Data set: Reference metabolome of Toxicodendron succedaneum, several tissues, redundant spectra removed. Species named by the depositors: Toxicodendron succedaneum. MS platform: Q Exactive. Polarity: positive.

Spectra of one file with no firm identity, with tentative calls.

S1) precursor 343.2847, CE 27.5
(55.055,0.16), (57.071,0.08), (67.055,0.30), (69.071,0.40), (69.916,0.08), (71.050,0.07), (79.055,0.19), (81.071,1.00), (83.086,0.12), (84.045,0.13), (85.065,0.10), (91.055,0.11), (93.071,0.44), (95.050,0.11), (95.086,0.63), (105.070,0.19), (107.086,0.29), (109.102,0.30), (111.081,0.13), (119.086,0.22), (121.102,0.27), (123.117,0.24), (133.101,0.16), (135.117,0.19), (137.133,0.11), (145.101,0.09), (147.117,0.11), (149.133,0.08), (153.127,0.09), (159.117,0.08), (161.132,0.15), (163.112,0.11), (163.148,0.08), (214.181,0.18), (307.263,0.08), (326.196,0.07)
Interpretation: C20H39O4+; most likely C20H38O4 as [M+H]+. No structure assigned.
Peak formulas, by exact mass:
  m/z 55.055 C4H7+
  m/z 57.071 C4H9+
  m/z 67.055 C5H7+
  m/z 69.071 C5H9+
  m/z 71.050 C4H7O+
  m/z 79.055 C6H7+
  m/z 81.071 C6H9+
  m/z 83.086 C6H11+
  m/z 85.065 C5H9O+
  m/z 91.055 C7H7+
  m/z 93.071 C7H9+
  m/z 95.050 C6H7O+
  m/z 95.086 C7H11+
  m/z 105.070 C8H9+
  m/z 107.086 C8H11+
  m/z 109.102 C8H13+
  m/z 111.081 C7H11O+
  m/z 119.086 C9H11+
  m/z 121.102 C9H13+
  m/z 123.117 C9H15+
  m/z 133.101 C10H13+
  m/z 135.117 C10H15+
  m/z 137.133 C10H17+
  m/z 145.101 C11H13+ (loss of C9H26O4)
  m/z 147.117 C11H15+ (loss of C9H24O4)
  m/z 149.133 C11H17+ (loss of C9H22O4)
  m/z 153.127 C10H17O+ (loss of C10H22O3)
  m/z 159.117 C12H15+ (loss of C8H24O4)
  m/z 161.132 C12H17+ (loss of C8H22O4)
  m/z 163.112 C11H15O+ (loss of C9H24O3)
  m/z 163.148 C12H19+ (loss of C8H20O4)
  m/z 307.263 C20H35O2+ (loss of 2 H2O)

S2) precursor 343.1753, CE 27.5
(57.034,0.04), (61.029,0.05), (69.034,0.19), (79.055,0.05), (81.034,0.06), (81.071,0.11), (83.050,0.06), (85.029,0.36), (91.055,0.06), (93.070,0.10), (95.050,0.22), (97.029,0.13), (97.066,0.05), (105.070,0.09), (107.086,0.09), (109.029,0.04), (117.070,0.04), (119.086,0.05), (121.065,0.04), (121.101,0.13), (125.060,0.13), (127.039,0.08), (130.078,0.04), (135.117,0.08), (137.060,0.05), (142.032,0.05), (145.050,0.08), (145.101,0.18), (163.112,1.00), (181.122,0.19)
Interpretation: C17H27O7+; most likely C17H26O7 as [M+H]+. No structure assigned.
Structure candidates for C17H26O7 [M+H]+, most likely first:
  Jasmolone glucoside, CCC=CCC1=C(C)C(OC2OC(CO)C(O)C(O)C2O)CC1=O: 13%
  none of these: 87%
Peak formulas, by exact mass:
  m/z 57.034 C3H5O+
  m/z 61.029 C2H5O2+
  m/z 69.034 C4H5O+
  m/z 79.055 C6H7+
  m/z 81.034 C5H5O+
  m/z 81.071 C6H9+
  m/z 83.050 C5H7O+
  m/z 85.029 C4H5O2+
  m/z 91.055 C7H7+
  m/z 93.070 C7H9+
  m/z 95.050 C6H7O+
  m/z 97.029 C5H5O2+
  m/z 97.066 C6H9O+
  m/z 105.070 C8H9+
  m/z 107.086 C8H11+
  m/z 119.086 C9H11+
  m/z 121.101 C9H13+
  m/z 125.060 C7H9O2+
  m/z 127.039 C6H7O3+
  m/z 135.117 C10H15+
  m/z 137.060 C8H9O2+
  m/z 145.050 C6H9O4+ (loss of C11H18O3)
  m/z 145.101 C11H13+ (loss of C6H14O7)
  m/z 163.112 C11H15O+ (loss of C6H12O6)
  m/z 181.122 C11H17O2+ (loss of C6H10O5)

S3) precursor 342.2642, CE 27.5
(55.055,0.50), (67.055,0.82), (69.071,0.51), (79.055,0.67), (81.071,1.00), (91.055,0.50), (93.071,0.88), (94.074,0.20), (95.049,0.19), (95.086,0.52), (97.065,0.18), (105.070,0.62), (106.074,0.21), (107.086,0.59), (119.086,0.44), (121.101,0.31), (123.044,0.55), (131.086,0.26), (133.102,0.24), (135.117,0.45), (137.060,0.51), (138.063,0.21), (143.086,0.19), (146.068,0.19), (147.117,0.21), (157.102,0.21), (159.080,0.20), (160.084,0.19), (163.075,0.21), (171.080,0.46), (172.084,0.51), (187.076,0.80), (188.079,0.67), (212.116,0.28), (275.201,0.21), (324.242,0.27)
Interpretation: Tentative composition C19H36NO4+.
Peak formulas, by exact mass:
  m/z 55.055 C4H7+
  m/z 67.055 C5H7+
  m/z 69.071 C5H9+
  m/z 79.055 C6H7+
  m/z 81.071 C6H9+
  m/z 91.055 C7H7+
  m/z 93.071 C7H9+
  m/z 95.049 C6H7O+
  m/z 95.086 C7H11+
  m/z 97.065 C6H9O+
  m/z 105.070 C8H9+
  m/z 107.086 C8H11+
  m/z 119.086 C9H11+
  m/z 121.101 C9H13+
  m/z 123.044 C7H7O2+
  m/z 131.086 C10H11+
  m/z 133.102 C10H13+
  m/z 135.117 C10H15+
  m/z 137.060 C8H9O2+
  m/z 143.086 C11H11+ (loss of C8H25NO4)
  m/z 147.117 C11H15+ (loss of C8H21NO4)
  m/z 157.102 C12H13+ (loss of C7H23NO4)
  m/z 159.080 C11H11O+ (loss of C8H25NO3)
  m/z 163.075 C10H11O2+ (loss of C9H25NO2)
  m/z 171.080 C12H11O+ (loss of C7H25NO3)
  m/z 275.201 C18H27O2+ (loss of CH9NO2)
